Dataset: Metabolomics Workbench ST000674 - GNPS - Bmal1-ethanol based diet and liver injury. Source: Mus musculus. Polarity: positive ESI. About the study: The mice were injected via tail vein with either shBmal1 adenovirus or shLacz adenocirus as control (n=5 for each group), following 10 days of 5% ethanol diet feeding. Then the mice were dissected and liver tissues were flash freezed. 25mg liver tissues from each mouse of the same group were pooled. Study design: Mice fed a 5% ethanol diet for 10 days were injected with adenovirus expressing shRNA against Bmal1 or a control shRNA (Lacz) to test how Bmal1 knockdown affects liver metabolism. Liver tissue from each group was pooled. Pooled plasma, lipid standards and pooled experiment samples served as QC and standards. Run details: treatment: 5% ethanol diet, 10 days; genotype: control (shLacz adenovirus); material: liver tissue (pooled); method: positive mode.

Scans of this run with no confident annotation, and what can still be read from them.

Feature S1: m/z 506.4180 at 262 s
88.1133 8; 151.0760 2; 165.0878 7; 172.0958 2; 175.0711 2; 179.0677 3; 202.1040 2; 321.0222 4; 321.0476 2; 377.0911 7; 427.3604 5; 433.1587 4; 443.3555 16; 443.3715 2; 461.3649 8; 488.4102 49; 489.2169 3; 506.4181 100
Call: Mass differences fit H2O to 488.4102. Tentative formulas, best first: C31H56NO4+ (score 0.92, explains 49%). Top candidate: [M+H]+ of C31H55NO4. If C31H56NO4+: peaks explained: 488.4102 C31H54NO3+, 461.3649 C29H49O4+, 443.3555 C29H47O3+, 427.3604 C29H47O2+, 151.0760 C9H11O2+, 88.1133 C5H14N+. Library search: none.

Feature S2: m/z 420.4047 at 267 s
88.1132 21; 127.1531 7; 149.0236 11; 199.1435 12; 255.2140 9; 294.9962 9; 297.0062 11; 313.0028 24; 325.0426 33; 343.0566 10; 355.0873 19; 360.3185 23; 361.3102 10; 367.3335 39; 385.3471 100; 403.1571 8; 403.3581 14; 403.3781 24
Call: Mass differences fit NH3 to 403.3781. By mass alone: 88.1132 C5H14N+. No formula scored well. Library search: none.

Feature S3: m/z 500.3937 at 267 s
97.0980 7; 111.0803 6 "C7H11O+"; 192.9840 11; 195.1410 10; 345.3086 10; 363.3273 29 "C24H43O2+"; 371.3353 7; 374.9692 15; 379.3578 49 "C25H47O2+"; 381.3260 24; 387.3192 12; 407.3531 15 "C26H47O3+ loss of C2H7NO3"; 423.3470 6 "C26H47O4+ loss of C2H7NO2"; 440.2928 5; 449.3501 7 "C27H47NO4+•"; 449.3655 6; 465.2948 7; 500.3961 100 "C28H54NO6+ precursor"
Call: Tentative composition C28H54NO6+.

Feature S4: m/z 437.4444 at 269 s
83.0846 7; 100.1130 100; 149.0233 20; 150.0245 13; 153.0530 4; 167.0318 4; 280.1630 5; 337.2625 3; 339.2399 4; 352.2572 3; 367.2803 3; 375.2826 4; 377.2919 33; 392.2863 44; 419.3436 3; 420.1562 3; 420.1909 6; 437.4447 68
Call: Tentative composition C28H57N2O+. This scan alone may not settle the call.

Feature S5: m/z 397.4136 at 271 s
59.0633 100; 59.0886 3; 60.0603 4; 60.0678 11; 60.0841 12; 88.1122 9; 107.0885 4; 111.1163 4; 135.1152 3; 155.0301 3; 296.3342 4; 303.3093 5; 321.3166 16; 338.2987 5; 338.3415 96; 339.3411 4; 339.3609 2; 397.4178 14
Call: C25H53N2O+; most likely C25H53N2O as [M]+. No structure assigned.

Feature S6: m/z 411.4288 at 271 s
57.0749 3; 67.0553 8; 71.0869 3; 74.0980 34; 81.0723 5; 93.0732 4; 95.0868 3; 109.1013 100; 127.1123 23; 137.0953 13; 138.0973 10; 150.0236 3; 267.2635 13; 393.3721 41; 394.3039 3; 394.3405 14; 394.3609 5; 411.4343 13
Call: Tentative composition C26H55N2O+.

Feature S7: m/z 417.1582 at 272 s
57.0730 2; 147.0202 2 "C5H8O3P+"; 147.1166 7 "C11H15+"; 159.0804 2 "C11H11O+"; 193.0418 1; 205.0410 1; 210.9933 1 "C5H9O5P2+"; 213.1660 1; 215.1424 4 "C15H19O+"; 223.0515 6; 229.0009 7; 243.1757 2 "C17H23O+"; 271.2053 5; 279.1136 8; 305.0332 5 "C11H15O6P2+"; 335.1761 12 "C19H28O3P+ loss of H3O3P"; 361.0951 14 "C15H23O6P2+ loss of C4H8"; 417.1581 100 "C19H31O6P2+ precursor"
Call: Tentatively CC(C)(C)c1ccc(OP2OCC3(COP(O)OC3)CO2)c(C(C)(C)C)c1 or a related isomer (C19H30O6P2, [M+H]+).
Possible structures for C19H30O6P2 [M+H]+ (probability): CC(C)(C)c1ccc(OP2OCC3(COP(O)OC3)CO2)c(C(C)(C)C)c1: 0.30; none of these: 0.70

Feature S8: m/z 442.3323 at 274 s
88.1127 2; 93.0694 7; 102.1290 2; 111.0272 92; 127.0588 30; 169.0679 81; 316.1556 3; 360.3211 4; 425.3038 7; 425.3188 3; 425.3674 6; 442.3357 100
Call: By mass alone: 93.0694 C7H9+. No formula scored well. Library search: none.
